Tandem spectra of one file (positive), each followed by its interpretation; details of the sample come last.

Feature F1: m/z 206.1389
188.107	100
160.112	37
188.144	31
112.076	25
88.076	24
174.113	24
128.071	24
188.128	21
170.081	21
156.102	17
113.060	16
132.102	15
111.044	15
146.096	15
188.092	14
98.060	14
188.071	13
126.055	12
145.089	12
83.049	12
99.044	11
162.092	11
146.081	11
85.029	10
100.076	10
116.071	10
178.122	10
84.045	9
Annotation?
Ion formula C9H20NO4+; adduct and structure open. Observed at 0.7 min.

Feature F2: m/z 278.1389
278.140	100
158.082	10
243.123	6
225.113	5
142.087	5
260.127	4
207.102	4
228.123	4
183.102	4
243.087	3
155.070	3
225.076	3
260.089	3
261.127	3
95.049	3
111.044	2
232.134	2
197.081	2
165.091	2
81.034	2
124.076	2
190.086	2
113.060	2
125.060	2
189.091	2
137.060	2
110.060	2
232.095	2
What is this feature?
Ion formula C15H20NO4+; adduct and structure open. A better scan would help confirm this. Observed at 2.4 min.
Fragment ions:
  m/z 278.140 precursor
  m/z 232.134 C14H18NO2+ loss of CH2O2
  m/z 228.123 C11H18NO4+ loss of C4H2
  m/z 225.113 C12H17O4+ loss of C3H3N
  m/z 207.102 C12H15O3+ loss of C3H5NO
  m/z 197.081 C10H13O4+ loss of C5H7N
  m/z 190.086 C11H12NO2+ loss of C4H8O2
  m/z 189.091 C12H13O2+ loss of C3H7NO2
  m/z 183.102 C10H15O3+ loss of C5H5NO
  m/z 165.091 C10H13O2+
  m/z 158.082 C7H12NO3+
  m/z 155.070 C8H11O3+
  m/z 142.087 C7H12NO2+
  m/z 137.060 C8H9O2+
  m/z 125.060 C7H9O2+
  m/z 124.076 C7H10NO+
  m/z 113.060 C6H9O2+
  m/z 111.044 C6H7O2+
  m/z 110.060 C6H8NO+
  m/z 95.049 C6H7O+
  m/z 81.034 C5H5O+

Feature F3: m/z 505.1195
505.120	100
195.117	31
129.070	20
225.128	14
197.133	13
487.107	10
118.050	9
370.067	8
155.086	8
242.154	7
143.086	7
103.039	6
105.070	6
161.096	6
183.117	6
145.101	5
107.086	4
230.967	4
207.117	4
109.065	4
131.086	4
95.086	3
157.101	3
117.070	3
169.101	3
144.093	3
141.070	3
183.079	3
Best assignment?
Low-mass fragments fit 169.101 C13H13+, 157.101 C12H13+, 155.086 C12H11+, 145.101 C11H13+, 143.086 C11H11+, 141.070 C11H9+, 131.086 C10H11+, 129.070 C10H9+, 118.050 C4H8NO3+, 117.070 C9H9+, 109.065 C7H9O+, 107.086 C8H11+, 105.070 C8H9+, 103.039 C4H7O3+, 95.086 C7H11+. Observed at 4.1 min.

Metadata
Source given for the study: Ocean Environmental Samples
MS platform: Q Exactive
Method: Q Exactive LC-MS
Data set: 220420 PlumesBlooms EnvMetabOrbi
Keywords: Ocean
Accession: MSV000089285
